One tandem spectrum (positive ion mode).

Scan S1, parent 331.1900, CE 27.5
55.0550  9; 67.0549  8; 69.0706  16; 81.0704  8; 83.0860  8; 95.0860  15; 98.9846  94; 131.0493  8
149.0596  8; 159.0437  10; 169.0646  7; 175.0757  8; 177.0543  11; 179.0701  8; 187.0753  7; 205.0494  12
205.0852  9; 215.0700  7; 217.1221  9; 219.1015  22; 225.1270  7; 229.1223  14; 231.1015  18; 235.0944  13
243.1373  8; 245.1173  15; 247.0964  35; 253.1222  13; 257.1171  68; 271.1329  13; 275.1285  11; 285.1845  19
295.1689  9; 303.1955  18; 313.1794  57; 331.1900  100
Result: Composition C20H27O4+; not identified further. Confidence 1.00.
Peaks:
- 331.1900 precursor
- 303.1955 C19H27O3+
- 295.1689 C20H23O2+
- 275.1285 C16H19O4+
- 271.1329 C17H19O3+
- 257.1171 C16H17O3+
- 253.1222 C17H17O2+
- 247.0964 C14H15O4+
- 245.1173 C15H17O3+
- 231.1015 C14H15O3+
- 229.1223 C15H17O2+
- 225.1270 C16H17O+
- 219.1015 C13H15O3+
- 217.1221 C14H17O2+
- 215.0700 C13H11O3+
- 205.0494 C11H9O4+
- 187.0753 C12H11O2+
- 179.0701 C10H11O3+
- 177.0543 C10H9O3+
- 175.0757 C11H11O2+
- 169.0646 C12H9O+
- 159.0437 C10H7O2+
- 149.0596 C9H9O2+
- 131.0493 C9H7O+
- 95.0860 C7H11+
- 83.0860 C6H11+
- 81.0704 C6H9+
- 69.0706 C5H9+
- 67.0549 C5H7+
- 55.0550 C4H7+

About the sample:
Species named by the depositors: Passiflora edulis
Acquired on: Q Exactive
Project: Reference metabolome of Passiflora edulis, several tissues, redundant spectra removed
